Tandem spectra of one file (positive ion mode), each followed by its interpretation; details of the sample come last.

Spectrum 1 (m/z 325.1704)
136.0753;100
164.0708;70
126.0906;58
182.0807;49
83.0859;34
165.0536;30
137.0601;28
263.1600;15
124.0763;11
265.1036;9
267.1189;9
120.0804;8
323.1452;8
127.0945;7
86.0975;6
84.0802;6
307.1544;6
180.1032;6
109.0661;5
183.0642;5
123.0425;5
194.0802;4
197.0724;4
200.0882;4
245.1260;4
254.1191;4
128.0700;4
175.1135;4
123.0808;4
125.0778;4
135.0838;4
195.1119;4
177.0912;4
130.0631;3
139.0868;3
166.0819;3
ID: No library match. No confident formula. Fragments with one fitting formula: 109.0661 C7H9O+, 86.0975 C5H12N+, 84.0802 C5H10N+, 83.0859 C6H11+. RT = 3.7 min

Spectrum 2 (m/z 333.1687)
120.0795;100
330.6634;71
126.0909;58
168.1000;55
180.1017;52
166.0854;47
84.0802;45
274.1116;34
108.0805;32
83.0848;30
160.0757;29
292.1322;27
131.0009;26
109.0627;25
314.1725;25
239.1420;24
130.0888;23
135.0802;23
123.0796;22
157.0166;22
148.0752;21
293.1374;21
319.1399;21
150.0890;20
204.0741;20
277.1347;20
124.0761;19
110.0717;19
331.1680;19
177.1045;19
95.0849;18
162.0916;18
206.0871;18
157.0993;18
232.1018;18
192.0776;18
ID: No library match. No confident formula. Losses from the precursor: C8H13NO5 to 130.0888. Fragments with one fitting formula: 84.0802 C5H10N+, 83.0848 C6H11+. RT = 3.8 min

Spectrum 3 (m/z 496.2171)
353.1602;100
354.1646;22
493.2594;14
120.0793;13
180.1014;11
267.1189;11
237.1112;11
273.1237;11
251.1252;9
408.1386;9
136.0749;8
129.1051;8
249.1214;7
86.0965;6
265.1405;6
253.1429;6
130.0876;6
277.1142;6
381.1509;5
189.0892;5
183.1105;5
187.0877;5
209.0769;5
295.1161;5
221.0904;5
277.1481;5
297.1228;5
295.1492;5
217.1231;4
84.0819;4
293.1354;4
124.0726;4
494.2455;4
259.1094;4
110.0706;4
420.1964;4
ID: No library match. No confident formula. Fragments with one fitting formula: 130.0876 C6H12NO2+, 86.0965 C5H12N+. RT = 3.8 min

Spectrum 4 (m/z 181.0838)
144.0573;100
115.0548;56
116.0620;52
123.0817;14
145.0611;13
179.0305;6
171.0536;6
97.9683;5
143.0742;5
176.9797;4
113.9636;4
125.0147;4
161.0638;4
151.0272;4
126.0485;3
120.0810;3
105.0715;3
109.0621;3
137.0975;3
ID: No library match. No confident formula. RT = 1.6 min

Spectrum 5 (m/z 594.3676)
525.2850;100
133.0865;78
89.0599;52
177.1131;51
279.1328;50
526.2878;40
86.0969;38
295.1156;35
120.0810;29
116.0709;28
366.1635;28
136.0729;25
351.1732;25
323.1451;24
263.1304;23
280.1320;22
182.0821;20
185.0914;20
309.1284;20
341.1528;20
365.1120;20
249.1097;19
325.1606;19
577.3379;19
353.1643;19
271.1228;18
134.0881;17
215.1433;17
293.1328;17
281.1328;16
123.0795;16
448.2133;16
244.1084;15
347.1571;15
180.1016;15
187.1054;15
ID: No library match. No confident formula. Losses from the precursor: NH3 to 577.3379. Fragments with one fitting formula: 120.0810 C8H10N+, 116.0709 C5H10NO2+, 89.0599 C4H9O2+, 86.0969 C5H12N+. RT = 3.7 min

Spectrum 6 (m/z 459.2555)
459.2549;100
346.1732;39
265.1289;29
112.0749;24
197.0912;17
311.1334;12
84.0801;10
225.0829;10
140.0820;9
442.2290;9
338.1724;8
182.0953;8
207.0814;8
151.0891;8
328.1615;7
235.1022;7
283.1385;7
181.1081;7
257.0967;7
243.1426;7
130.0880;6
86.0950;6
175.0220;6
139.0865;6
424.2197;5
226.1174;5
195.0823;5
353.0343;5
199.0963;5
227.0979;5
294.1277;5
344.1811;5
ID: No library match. No confident formula. Losses from the precursor: NH3 to 442.2290, H2O + NH3 to 424.2197. Fragments with one fitting formula: 86.0950 C5H12N+, 84.0801 C5H10N+. RT = 1.3 min

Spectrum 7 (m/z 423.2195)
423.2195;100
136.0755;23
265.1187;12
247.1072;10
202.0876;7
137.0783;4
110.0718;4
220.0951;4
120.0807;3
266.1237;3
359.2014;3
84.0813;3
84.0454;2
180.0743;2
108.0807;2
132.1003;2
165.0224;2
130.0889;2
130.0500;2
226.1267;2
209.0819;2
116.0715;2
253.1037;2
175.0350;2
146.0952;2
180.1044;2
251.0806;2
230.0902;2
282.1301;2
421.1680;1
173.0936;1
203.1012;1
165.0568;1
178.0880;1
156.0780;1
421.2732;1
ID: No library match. No confident formula. Losses from the precursor: CH2O2 + H2O to 359.2014. Fragments with one fitting formula: 116.0715 C5H10NO2+, 84.0813 C5H10N+, 84.0454 C4H6NO+. RT = 3.2 min

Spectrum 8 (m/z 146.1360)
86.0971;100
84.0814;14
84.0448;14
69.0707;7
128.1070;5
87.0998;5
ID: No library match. No confident formula. RT = 0.3 min

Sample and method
Sample origin: Homo sapiens
MS platform: maXis
Material: feces (swab extract)
Method: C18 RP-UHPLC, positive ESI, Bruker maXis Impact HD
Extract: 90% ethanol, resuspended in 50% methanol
Title: feeding study
Accession: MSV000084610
